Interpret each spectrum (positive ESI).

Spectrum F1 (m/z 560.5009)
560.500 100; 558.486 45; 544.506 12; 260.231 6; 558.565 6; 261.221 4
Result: Ranked ion formulas (unconfirmed): C36H66NO3+ 0.16; C31H66N3O5+ 0.11. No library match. It comes off at 12.4 min.

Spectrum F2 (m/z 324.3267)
324.325 100 = precursor; 307.298 22 = C21H39O+ (loss of NH3); 289.289 18 = C21H37+ (loss of H2O + NH3); 111.116 10 = C8H15+; 170.154 9 = C10H20NO+ (loss of C11H22); 163.148 8 = C12H19+ (loss of C9H23NO); 135.117 8 = C10H15+ (loss of C11H27NO); 150.140 8; 125.096 6 = C8H13O+ (loss of C13H29N); 149.130 6; 285.279 5; 198.186 5 = C12H24NO+ (loss of C9H18); 123.113 5; 268.262 5 = C17H34NO+ (loss of C4H8); 212.201 4 = C13H26NO+ (loss of C8H16); 226.217 4 = C14H28NO+ (loss of C7H14); 286.315 4; 151.149 4 = C11H19+ (loss of C10H23NO); 125.134 4; 97.066 3
Result: Probably FA 21:1 amide, C21H41NO, as [M+H]+. It comes off at 9.6 min.

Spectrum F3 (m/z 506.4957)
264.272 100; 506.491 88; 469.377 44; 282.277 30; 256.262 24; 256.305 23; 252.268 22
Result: Ion formula C33H64NO2+; adduct and structure open. A better scan would help confirm this. It comes off at 12.0 min.

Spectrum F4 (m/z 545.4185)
545.418 100 = precursor; 291.195 12 = C18H27O3+; 177.161 8; 205.120 8 = C11H18NaO2+; 530.494 8; 319.230 7; 210.187 6; 169.081 4
Result: Tentative composition C32H58NaO5+. A better scan would help confirm this. It comes off at 10.7 min.

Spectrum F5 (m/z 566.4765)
548.467 100 = C34H62NO4+ (loss of H2O); 549.467 37; 292.225 28; 176.106 20 = C11H14NO+; 147.079 15; 550.470 15; 134.097 13 = C9H12N+; 94.064 13 = C6H8N+; 194.117 12 = C11H16NO2+; 516.475 12; 260.236 12 = C18H30N+; 274.218 10 = C18H28NO+; 117.068 10; 546.487 10; 177.092 10 = C11H13O2+; 108.080 9 = C7H10N+; 293.226 9; 131.087 8; 121.063 8; 337.098 8; 146.096 8 = C10H12N+; 149.095 7 = C10H13O+
Result: Ion C34H64NO5+, likely [M+H]+ of C34H63NO5; structure open. It comes off at 10.5 min.

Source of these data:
Source: Cyanobacteria
Acquired on: maXis
Study: Cyanobacteria Plate 32 33 34
